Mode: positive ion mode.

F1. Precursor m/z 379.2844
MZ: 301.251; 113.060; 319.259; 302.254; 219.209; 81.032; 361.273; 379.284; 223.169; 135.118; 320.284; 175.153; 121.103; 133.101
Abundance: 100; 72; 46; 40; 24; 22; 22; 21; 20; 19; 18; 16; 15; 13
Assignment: The ion is C23H39O4+. This scan alone may not settle the call. Eluted at 7.2 min.

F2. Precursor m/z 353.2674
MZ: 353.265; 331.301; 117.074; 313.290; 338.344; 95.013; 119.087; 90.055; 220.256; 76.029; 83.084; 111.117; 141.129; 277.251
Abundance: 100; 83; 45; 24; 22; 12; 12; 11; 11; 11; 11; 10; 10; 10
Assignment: Tentative composition C19H38NaO4+. This ion alone may not settle the call. Some main peaks are unassigned, so the spectrum may be mixed. Eluted at 7.2 min.

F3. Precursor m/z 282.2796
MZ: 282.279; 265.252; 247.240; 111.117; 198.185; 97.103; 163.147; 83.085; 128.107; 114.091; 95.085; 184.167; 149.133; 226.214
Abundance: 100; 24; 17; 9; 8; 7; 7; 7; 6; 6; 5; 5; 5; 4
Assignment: The ion is C18H36NO+. This scan alone may not settle the call. Estimated probability 0.98. Eluted at 7.3 min.
Fragment ions: 83.085 = C6H11+ (loss of C12H25NO); 95.085 = C7H11+ (loss of C11H25NO); 111.117 = C8H15+ (loss of C10H21NO); 114.091 = C6H12NO+ (loss of C12H24); 128.107 = C7H14NO+ (loss of C11H22); 149.133 = C11H17+ (loss of C7H19NO); 198.185 = C12H24NO+ (loss of C6H12); 265.252 = C18H33O+ (loss of NH3); 282.279 = C18H36NO+ precursor

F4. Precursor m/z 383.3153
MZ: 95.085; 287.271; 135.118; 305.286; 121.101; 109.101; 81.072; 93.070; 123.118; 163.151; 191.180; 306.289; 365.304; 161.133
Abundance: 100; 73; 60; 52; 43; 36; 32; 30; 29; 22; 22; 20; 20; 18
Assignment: The ion is C23H43O4+. This scan alone may not settle the call. Eluted at 7.3 min.

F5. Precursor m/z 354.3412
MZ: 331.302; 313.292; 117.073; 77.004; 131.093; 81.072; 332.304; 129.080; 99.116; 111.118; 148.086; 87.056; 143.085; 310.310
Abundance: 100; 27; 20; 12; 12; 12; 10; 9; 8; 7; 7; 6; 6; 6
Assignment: Low-mass fragments fit 143.085 C11H11+, 99.116 C7H15+, 87.056 C3H7N2O+. Eluted at 7.3 min.

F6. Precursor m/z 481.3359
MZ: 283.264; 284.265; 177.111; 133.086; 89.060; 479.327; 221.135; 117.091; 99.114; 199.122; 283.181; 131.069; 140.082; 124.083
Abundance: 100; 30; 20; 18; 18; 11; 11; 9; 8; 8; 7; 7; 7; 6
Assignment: Low-mass fragments fit 133.086 C6H13O3+, 89.060 C4H9O2+. Commonly read as 133.086 (polyethylene glycol unit), 89.060 (polyethylene glycol unit), though other structures fit. Eluted at 7.4 min.

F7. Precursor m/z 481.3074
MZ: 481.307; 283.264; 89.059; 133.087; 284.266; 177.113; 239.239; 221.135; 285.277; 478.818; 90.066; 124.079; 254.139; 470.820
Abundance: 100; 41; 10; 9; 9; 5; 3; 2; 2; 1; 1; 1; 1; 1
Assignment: Tentative composition C29H46KO3+. This ion alone may not settle the call. Estimated probability 0.65. Eluted at 7.4 min.
Fragment ions: 283.264 = C18H35O2+ (loss of C11H11KO); 481.307 = C29H46KO3+ precursor

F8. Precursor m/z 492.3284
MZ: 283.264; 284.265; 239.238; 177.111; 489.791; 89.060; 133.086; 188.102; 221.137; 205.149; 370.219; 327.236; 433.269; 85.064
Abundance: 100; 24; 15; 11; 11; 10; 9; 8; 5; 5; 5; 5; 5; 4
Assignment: Tentative composition C28H46NO6+. This scan alone may not settle the call. Estimated probability 0.57. Eluted at 7.4 min.
Fragment ions: 85.064 = C5H9O+; 239.238 = C16H31O+; 283.264 = C18H35O2+; 370.219 = C19H32NO6+ (loss of C9H14)

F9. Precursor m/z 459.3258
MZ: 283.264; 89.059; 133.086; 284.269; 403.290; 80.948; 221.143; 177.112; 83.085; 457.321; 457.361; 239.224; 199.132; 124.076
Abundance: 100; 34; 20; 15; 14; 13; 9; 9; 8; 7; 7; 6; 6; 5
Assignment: Low-mass fragments fit 133.086 C6H13O3+, 89.059 C4H9O2+, 83.085 C6H11+. Commonly read as 133.086 (polyethylene glycol unit), 89.059 (polyethylene glycol unit), though other structures fit. Eluted at 7.4 min.

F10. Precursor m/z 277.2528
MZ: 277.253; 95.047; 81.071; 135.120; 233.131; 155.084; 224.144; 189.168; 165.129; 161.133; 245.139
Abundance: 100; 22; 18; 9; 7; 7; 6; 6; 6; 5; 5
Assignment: Likely formula C19H32O ([M+H]+, ion C19H33O+). Eluted at 7.4 min.

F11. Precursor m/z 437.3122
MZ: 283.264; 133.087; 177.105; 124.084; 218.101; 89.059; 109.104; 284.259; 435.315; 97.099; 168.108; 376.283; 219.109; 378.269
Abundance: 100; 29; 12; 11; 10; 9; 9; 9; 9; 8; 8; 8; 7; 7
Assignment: Low-mass fragments fit 89.059 C4H9O2+. Eluted at 7.4 min.

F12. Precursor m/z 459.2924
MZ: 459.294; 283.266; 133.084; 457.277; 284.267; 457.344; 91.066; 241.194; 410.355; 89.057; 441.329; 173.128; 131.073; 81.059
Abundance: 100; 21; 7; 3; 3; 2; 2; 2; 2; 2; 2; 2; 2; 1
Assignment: Tentative composition C24H43O8+. This scan alone may not settle the call. Eluted at 7.4 min.

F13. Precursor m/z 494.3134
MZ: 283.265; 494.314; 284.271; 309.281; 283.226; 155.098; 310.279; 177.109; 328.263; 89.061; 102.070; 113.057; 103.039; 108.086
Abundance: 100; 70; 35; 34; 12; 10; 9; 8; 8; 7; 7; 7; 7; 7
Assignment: Low-mass fragments fit 103.039 C4H7O3+. Eluted at 7.5 min.

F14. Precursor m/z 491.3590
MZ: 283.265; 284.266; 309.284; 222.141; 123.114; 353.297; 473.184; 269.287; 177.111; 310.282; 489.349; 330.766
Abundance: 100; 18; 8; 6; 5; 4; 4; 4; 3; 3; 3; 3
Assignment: The ion is C26H51O8+. This scan alone may not settle the call. Eluted at 7.5 min.

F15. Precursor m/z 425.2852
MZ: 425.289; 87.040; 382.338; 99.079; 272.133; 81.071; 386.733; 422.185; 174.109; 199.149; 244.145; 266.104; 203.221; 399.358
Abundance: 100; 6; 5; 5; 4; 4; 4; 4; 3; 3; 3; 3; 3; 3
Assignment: Tentative composition C22H42NaO6+. This scan alone may not settle the call. Eluted at 7.5 min.

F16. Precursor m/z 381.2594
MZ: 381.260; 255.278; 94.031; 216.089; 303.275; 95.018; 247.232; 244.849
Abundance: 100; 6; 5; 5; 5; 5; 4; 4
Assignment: Tentative composition C20H38NaO5+. This ion alone may not settle the call. Eluted at 7.5 min.

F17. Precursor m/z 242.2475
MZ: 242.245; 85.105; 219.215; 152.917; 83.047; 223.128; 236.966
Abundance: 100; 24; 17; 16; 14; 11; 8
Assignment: Tentative composition C15H32NO+. This scan alone may not settle the call. Eluted at 7.6 min.

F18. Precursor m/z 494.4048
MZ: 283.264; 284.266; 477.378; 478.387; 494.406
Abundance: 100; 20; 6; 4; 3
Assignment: The ion is C26H56NO7+. Some main peaks are unassigned, so the spectrum may be mixed. Eluted at 7.6 min.

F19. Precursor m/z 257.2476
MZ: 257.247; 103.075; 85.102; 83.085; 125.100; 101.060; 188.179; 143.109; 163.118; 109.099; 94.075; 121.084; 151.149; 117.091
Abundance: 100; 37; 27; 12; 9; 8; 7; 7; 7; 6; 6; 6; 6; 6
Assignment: Likely formula C16H32O2 ([M+H]+, ion C16H33O2+). Eluted at 7.6 min.

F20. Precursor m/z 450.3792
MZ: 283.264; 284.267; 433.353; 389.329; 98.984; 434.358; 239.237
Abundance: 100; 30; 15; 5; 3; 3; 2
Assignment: The ion is C24H52NO6+. Some main peaks are unassigned, so the spectrum may be mixed. Eluted at 7.6 min.

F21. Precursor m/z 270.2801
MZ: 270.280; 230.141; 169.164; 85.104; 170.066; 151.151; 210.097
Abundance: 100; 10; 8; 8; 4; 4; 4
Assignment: The ion is C17H36NO+. This scan alone may not settle the call. Eluted at 7.7 min.

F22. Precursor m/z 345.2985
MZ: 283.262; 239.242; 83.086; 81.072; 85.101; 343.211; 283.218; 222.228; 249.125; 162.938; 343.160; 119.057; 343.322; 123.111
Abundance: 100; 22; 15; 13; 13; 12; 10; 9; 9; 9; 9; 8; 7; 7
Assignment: Likely formula C20H40O4 ([M+H]+, ion C20H41O4+). Estimated probability 0.72. Eluted at 7.7 min.
Fragment ions: 85.101 = C6H13+; 283.262 = C18H35O2+ (loss of C2H6O2)
Possible structures for C20H40O4 [M+H]+ (probability): 2-(2-hydroxyethoxy)ethyl hexadecanoate, CCCCCCCCCCCCCCCC(=O)OCCOCCO (0.38); 14-(1-hydroxyethoxy)-3,3,14-trimethylpentadecanoic acid, CC(O)OC(C)(C)CCCCCCCCCCC(C)(C)CC(=O)O (0.10); 1-hydroxyethyl 12-hydroxyoctadecanoate, CCCCCCC(O)CCCCCCCCCCC(=O)OC(C)O (0.03); not listed (0.49)

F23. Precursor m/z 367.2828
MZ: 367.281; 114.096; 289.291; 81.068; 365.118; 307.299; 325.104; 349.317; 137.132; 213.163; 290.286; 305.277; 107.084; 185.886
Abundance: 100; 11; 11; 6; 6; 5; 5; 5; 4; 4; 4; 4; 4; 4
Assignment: Tentative composition C22H39O4+. This scan alone may not settle the call. Eluted at 7.7 min.

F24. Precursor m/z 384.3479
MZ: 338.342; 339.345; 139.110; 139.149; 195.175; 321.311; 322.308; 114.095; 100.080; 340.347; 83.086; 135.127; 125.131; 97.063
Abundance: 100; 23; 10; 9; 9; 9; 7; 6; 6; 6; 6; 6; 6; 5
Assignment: The ion is C23H46NO3+. This scan alone may not settle the call. Estimated probability 0.93. Eluted at 7.7 min.
Fragment ions: 83.086 = C6H11+; 139.149 = C10H19+; 195.175 = C13H23O+ (loss of C10H23NO2); 322.308 = C21H40NO+ (loss of C2H6O2); 338.342 = C22H44NO+ (loss of CH2O2)

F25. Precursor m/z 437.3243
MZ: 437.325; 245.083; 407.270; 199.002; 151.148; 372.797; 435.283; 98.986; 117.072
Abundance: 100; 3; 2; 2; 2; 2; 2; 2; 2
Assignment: Tentative composition C24H46NaO5+. This ion alone may not settle the call. Eluted at 7.7 min.

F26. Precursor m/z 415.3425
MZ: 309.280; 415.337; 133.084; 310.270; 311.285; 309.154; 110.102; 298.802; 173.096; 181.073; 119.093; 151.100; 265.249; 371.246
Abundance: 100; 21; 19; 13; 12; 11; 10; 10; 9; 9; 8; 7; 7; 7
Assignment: Tentative composition C24H47O5+. Eluted at 7.8 min.

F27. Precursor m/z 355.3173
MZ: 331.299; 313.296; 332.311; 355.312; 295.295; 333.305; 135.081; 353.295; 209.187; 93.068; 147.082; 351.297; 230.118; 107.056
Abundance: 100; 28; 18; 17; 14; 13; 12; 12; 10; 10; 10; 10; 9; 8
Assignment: Losses from the precursor: C2H4O2 to 295.295. Low-mass fragments fit 135.081 C9H11O+. Eluted at 7.8 min.

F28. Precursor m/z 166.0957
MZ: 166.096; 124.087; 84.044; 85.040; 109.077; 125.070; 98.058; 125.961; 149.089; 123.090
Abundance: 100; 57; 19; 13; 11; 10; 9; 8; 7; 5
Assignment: Low-mass fragments fit 85.040 C3H5N2O+, 84.044 C4H6NO+. Commonly read as 84.044 (glutamate or glutamine fragment), though other structures fit. Eluted at 7.8 min.

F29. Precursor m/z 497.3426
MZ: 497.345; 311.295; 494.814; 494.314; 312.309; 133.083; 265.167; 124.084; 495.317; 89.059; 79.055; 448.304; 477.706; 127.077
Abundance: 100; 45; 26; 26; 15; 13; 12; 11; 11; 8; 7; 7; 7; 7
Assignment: Tentative composition C26H50NaO7+. This ion alone may not settle the call. Eluted at 7.9 min.

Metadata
Organism: Homo sapiens
Acquired on: maXis
Study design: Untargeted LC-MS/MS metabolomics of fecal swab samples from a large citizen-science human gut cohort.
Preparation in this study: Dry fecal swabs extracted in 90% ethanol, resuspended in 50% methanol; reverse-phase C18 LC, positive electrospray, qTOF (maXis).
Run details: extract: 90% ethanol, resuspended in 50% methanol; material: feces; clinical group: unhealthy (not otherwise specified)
Data set: AmericanGut3K dataset
MassIVE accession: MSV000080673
